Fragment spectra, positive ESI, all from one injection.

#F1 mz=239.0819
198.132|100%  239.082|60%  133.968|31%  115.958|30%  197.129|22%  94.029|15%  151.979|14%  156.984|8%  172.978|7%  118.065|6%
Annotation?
Best ion formula, uncertain: C14H11N2O2+. The call may need more than this one scan. Some main peaks are unassigned, so the spectrum may be mixed. Retention 529 s.

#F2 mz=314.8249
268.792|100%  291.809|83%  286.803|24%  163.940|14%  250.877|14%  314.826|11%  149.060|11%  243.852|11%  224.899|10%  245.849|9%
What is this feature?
Likely inorganic or metal-containing ion. Retention 533 s.

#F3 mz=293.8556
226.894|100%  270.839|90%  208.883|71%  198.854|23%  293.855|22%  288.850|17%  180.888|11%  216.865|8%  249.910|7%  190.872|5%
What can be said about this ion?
Likely inorganic or metal-containing ion. Retention 537 s.

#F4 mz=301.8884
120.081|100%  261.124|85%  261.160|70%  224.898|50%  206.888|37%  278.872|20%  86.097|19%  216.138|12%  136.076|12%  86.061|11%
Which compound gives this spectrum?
Low-mass fragments fit 86.097 C5H12N+, 86.061 C4H8NO+. Often a marker: 86.097 (leucine or isoleucine immonium); isomers are possible. Retention 538 s.

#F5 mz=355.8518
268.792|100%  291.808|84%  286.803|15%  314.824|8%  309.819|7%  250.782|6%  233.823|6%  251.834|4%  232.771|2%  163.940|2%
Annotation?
Likely inorganic or metal-containing ion. Retention 540 s.

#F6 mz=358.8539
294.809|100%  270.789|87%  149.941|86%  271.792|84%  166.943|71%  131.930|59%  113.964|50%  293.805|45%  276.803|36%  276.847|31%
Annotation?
Likely inorganic or metal-containing ion. Retention 544 s.

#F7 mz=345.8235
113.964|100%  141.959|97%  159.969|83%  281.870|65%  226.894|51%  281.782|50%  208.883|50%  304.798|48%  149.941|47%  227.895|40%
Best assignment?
Likely inorganic or metal-containing ion. Retention 545 s.

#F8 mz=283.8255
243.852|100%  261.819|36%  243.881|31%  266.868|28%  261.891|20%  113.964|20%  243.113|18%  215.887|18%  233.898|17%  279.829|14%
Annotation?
Likely inorganic or metal-containing ion. Retention 546 s.

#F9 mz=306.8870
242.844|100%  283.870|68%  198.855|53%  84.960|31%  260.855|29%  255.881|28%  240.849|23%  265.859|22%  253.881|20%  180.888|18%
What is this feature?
Likely inorganic or metal-containing ion. Retention 553 s.

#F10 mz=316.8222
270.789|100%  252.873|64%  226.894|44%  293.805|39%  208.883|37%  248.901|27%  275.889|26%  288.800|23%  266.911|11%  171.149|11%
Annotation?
Likely inorganic or metal-containing ion. Retention 578 s.

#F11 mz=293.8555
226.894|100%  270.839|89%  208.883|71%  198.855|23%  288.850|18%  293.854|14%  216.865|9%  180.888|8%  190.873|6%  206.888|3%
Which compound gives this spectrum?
Likely inorganic or metal-containing ion. Retention 634 s.

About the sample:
Instrument: Q Exactive
Medium: iron-supplemented medium
Run type: medium control
Method: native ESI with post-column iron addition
Extract: PPL SPE, not acidified
Title: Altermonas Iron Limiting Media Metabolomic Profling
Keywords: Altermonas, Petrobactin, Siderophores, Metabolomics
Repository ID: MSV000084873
